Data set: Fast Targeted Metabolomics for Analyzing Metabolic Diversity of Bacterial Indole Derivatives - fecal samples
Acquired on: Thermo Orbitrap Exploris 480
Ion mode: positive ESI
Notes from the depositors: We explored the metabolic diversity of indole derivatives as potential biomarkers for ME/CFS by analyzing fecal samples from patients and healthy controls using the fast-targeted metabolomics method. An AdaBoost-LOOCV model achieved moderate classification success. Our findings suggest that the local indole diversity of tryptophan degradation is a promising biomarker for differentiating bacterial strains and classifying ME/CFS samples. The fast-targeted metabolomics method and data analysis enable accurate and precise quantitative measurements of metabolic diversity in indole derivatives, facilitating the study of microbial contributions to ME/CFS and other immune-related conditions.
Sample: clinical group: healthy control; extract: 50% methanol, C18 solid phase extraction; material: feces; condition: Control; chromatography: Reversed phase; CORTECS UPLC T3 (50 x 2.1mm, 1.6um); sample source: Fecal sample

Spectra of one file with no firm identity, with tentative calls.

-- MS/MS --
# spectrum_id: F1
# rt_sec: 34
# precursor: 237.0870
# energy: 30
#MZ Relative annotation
72.0810 6 C4H10N+
84.0811 8 C5H10N+
86.0967 10 C5H12N+
136.0764 7 C8H10NO+
137.0463 18
138.0531 75 C5H9NNaO2+ loss of C4H5NO2
140.0688 59 C5H11NNaO2+ loss of C4H3NO2
165.1027 12
191.0818 7
191.1188 23
192.1027 10
219.1137 16
220.0981 7
237.0855 100 precursor
-> Likely formula C9H14N2O4 ([M+Na]+, ion C9H14N2NaO4+). Confidence 0.71.

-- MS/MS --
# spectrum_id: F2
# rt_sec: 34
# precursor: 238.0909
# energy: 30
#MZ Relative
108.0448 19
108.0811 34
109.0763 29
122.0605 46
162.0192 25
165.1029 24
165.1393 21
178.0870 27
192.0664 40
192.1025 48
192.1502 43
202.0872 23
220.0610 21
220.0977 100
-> Small ions: 165.1029 C9H13N2O+, 122.0605 C7H8NO+, 108.0811 C7H10N+, 108.0448 C6H6NO+.

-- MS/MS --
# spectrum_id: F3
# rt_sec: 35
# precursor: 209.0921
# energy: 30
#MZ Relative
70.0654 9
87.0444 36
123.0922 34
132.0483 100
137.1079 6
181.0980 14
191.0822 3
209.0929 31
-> Tentative composition C10H13N2O3+. This scan alone may not settle the call.
